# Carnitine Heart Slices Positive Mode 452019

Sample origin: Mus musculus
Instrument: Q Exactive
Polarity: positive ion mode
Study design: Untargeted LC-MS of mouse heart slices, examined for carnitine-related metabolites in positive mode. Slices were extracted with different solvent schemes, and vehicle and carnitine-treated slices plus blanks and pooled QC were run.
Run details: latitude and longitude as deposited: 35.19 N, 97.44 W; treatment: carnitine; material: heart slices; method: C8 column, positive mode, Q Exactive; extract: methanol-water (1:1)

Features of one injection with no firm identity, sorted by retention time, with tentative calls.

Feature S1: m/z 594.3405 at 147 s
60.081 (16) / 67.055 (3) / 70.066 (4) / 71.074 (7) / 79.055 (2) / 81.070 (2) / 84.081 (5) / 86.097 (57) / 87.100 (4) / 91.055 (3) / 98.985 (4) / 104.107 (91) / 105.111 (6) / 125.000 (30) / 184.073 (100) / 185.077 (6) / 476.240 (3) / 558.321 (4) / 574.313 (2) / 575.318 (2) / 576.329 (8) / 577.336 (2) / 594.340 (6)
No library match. Candidate ion formulas, none certain: C28H53NO10P+ (83% of fragment height). If right, neutral C28H52NO10P, [M+H]+. If C28H53NO10P+: peaks explained: 576.329 C28H51NO9P+, 184.073 C5H15NO4P+, 125.000 C2H6O4P+, 104.107 C5H14NO+, 98.985 H4O4P+, 86.097 C5H12N+, 84.081 C5H10N+, 70.066 C4H8N+, 60.081 C3H10N+.

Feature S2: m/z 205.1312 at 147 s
60.081 (14) (C3H10N+) / 67.055 (10) (C5H7+) / 79.055 (12) (C6H7+) / 81.034 (6) (C5H5O+) / 81.070 (10) (C6H9+) / 85.029 (100) / 91.055 (22) (C7H7+) / 93.070 (10) (C7H9+) / 95.050 (8) (C6H7O+) / 105.070 (18) (C8H9+) / 107.049 (7) (C7H7O+ (C3H11N2Na lost)) / 112.112 (8) (C7H14N+ (C3H4NNaO lost)) / 117.070 (17) (C9H9+ (CH9N2NaO lost)) / 119.086 (10) (C9H11+ (CH7N2NaO lost)) / 121.029 (8) / 129.070 (8) / 131.086 (14) (C10H11+ (H7N2NaO lost)) / 133.065 (8) / 133.101 (6) (C10H13+ (H5N2NaO lost)) / 143.086 (8) / 145.050 (9) / 145.065 (8) / 145.101 (13) / 147.080 (13) / 159.117 (6) / 161.096 (6) / 178.120 (9) (C9H17NNaO+ (HCN lost)) / 205.129 (19) (precursor)
Best ion formula, uncertain: C10H18N2NaO+. Another ion of the same compound would help confirm this.

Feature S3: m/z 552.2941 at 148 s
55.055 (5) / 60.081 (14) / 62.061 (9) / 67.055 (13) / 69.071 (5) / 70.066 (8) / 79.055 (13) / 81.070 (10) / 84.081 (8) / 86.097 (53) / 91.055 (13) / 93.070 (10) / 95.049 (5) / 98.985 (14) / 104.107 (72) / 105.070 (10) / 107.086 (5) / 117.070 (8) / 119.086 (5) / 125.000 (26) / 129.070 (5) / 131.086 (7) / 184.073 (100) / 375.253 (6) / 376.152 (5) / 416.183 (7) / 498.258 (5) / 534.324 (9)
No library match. No formula scored well. By mass alone: 131.086 C10H11+, 129.070 C10H9+, 119.086 C9H11+, 117.070 C9H9+, 107.086 C8H11+, 105.070 C8H9+, 104.107 C5H14NO+, 95.049 C6H7O+, 93.070 C7H9+, 91.055 C7H7+, 86.097 C5H12N+, 84.081 C5H10N+, 81.070 C6H9+, 79.055 C6H7+, 70.066 C4H8N+, 69.071 C5H9+, 67.055 C5H7+, 62.061 C2H8NO+, 60.081 C3H10N+, 55.055 C4H7+. Possible markers: 104.107 (choline).
